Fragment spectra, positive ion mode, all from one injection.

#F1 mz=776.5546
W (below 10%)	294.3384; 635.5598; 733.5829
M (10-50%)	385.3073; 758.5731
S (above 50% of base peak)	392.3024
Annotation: A weak lead: PE 40:5, C45H80NO8P, [M+H-H2O]+. Confidence 0.70. Retention 57.0 min.

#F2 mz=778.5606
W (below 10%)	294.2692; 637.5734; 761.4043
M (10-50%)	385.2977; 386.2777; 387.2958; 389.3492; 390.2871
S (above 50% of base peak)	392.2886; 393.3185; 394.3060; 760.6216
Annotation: Tentative composition C45H79NO7P+. What was isolated is the M+2 isotope of that ion. Retention 57.1 min.

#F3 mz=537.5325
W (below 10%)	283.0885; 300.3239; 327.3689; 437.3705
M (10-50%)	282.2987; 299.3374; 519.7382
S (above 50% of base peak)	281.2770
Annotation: The ion is C34H69N2O2+. A better scan would help confirm this. Some main peaks are unassigned, so the spectrum may be mixed. Retention 57.1 min.

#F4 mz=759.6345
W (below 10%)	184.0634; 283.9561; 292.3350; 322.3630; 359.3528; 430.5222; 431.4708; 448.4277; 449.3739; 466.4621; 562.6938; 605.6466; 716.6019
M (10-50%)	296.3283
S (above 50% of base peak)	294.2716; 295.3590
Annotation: The ion is C43H88N2O6P+. A better scan would help confirm this. Retention 57.1 min.

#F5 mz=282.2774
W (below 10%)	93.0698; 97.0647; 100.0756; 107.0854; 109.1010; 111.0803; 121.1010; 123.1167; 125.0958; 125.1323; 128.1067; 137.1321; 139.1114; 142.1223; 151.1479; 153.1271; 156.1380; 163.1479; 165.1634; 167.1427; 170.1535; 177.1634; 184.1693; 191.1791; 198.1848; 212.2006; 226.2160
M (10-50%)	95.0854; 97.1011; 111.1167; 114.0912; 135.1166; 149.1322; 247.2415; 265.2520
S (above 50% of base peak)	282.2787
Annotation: A weak lead: FA 18:1 amide, C18H35NO, [M+H]+. Confidence 0.51. Retention 57.3 min.
Assigned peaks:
  282.2787: C18H36NO+ precursor
  265.2520: C18H33O+
  247.2415: C18H31+
  226.2160: C14H28NO+
  212.2006: C13H26NO+
  198.1848: C12H24NO+
  184.1693: C11H22NO+
  170.1535: C10H20NO+
  167.1427: C11H19O+
  165.1634: C12H21+
  156.1380: C9H18NO+
  153.1271: C10H17O+
  151.1479: C11H19+
  149.1322: C11H17+
  142.1223: C8H16NO+
  139.1114: C9H15O+
  137.1321: C10H17+
  135.1166: C10H15+
  128.1067: C7H14NO+
  125.1323: C9H17+
  125.0958: C8H13O+
  123.1167: C9H15+
  121.1010: C9H13+
  114.0912: C6H12NO+
  111.1167: C8H15+
  111.0803: C7H11O+
  109.1010: C8H13+
  107.0854: C8H11+
  100.0756: C5H10NO+
  97.1011: C7H13+
  97.0647: C6H9O+
  95.0854: C7H11+
  93.0698: C7H9+

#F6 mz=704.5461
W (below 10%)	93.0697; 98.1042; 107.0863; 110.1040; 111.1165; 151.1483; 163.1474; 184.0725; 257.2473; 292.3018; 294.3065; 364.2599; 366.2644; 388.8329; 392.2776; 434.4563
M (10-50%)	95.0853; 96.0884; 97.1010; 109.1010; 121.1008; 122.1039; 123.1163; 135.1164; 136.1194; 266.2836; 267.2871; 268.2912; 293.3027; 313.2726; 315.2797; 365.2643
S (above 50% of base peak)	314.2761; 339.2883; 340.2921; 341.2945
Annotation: By mass alone: 151.1483 C11H19+, 135.1164 C10H15+, 123.1163 C9H15+, 121.1008 C9H13+, 111.1165 C8H15+, 109.1010 C8H13+, 97.1010 C7H13+, 95.0853 C7H11+, 93.0697 C7H9+. Retention 57.3 min.

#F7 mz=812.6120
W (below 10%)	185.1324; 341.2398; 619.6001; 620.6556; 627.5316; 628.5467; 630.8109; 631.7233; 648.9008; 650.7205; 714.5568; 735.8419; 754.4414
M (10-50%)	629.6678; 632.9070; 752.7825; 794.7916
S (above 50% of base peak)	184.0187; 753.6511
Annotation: Tentative composition C44H88NNaO8P+. A better scan would help confirm this. Retention 57.4 min.

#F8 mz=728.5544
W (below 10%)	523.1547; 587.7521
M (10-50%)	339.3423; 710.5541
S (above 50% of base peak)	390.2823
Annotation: Tentative composition C41H79NO7P+. Retention 57.4 min.

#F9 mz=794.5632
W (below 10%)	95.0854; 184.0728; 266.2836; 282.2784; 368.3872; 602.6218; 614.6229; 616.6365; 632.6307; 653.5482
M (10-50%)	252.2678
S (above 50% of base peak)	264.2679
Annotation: Probably PE 40:5, C45H80NO8P, as [M+H]+. Confidence 0.74. Retention 57.6 min.
Assigned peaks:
  653.5482: C43H73O4+
  282.2784: C18H36NO+
  264.2679: C18H34N+
  252.2678: C17H34N+

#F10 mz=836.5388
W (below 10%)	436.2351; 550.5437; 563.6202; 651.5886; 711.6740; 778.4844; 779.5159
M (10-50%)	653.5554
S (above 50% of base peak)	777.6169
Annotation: Tentative composition C46H79NO10P+. A better scan would help confirm this. Retention 57.7 min.

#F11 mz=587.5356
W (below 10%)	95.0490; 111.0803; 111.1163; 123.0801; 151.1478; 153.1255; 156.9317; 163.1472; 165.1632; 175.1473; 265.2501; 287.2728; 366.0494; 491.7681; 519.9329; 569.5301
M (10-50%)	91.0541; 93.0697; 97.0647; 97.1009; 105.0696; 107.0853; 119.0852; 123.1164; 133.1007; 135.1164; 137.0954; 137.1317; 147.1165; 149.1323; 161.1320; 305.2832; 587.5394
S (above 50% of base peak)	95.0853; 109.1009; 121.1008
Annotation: Tentative composition C39H71O3+. Confidence 0.71. Retention 57.7 min.
Assigned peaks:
  587.5394: C39H71O3+ precursor
  569.5301: C39H69O2+
  305.2832: C21H37O+
  287.2728: C21H35+
  175.1473: C13H19+
  165.1632: C12H21+
  163.1472: C12H19+
  161.1320: C12H17+
  151.1478: C11H19+
  149.1323: C11H17+
  147.1165: C11H15+
  137.1317: C10H17+
  137.0954: C9H13O+
  135.1164: C10H15+
  133.1007: C10H13+
  123.1164: C9H15+
  123.0801: C8H11O+
  121.1008: C9H13+
  119.0852: C9H11+
  111.1163: C8H15+
  111.0803: C7H11O+
  109.1009: C8H13+
  107.0853: C8H11+
  105.0696: C8H9+
  97.1009: C7H13+
  97.0647: C6H9O+
  95.0853: C7H11+
  95.0490: C6H7O+
  93.0697: C7H9+
  91.0541: C7H7+

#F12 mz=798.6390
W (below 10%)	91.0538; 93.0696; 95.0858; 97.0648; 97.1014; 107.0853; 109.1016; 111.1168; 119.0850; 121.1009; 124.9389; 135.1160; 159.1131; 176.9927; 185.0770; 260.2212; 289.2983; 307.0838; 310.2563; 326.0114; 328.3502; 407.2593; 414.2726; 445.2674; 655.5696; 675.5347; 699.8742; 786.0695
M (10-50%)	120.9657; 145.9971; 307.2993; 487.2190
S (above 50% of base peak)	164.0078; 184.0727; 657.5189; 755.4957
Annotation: By mass alone: 121.1009 C9H13+, 119.0850 C9H11+, 109.1016 C8H13+, 107.0853 C8H11+, 97.1014 C7H13+, 97.0648 C6H9O+, 95.0858 C7H11+, 91.0538 C7H7+. Retention 57.7 min.

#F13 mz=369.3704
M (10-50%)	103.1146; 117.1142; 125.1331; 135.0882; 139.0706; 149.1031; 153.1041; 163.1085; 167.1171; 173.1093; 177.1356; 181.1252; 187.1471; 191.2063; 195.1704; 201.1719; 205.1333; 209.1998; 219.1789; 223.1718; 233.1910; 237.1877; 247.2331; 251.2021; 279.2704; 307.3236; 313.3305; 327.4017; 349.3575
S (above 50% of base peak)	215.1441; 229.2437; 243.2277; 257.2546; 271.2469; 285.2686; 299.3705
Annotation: Tentative composition C24H49O2+. A better scan would help confirm this. Some main peaks are unassigned, so the spectrum may be mixed. Retention 57.9 min.

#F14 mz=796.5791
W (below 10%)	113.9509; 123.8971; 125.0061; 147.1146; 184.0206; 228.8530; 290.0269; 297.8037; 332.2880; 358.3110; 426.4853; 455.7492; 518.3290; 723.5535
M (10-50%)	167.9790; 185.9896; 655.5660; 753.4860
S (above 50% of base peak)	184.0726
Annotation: The ion is C45H83NO8P+. Class: Glycerophospholipids. A better scan would help confirm this. Confidence 0.96. Retention 57.9 min.
Assigned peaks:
  655.5660: C43H75O4+
  358.3110: C24H40NO+
  184.0726: C5H15NO4P+

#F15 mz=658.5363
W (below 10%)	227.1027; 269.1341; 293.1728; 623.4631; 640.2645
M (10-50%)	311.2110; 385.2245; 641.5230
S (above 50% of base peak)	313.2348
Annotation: The ion is C41H72NO5+. A better scan would help confirm this. Retention 58.0 min.

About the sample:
Species: Mus musculus
Acquired on: LTQ Orbitrap Velos
Run details: strain: C57BL/6J; time: 4 days; treatment: wild-type West Nile virus; extract: MPLEx chloroform/methanol, lipid phase; method: LC-MS/MS lipidomics, positive mode, C18 150 mm; material: brain cortex
Title: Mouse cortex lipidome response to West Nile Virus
Tags: omics, lipidomics, WNV
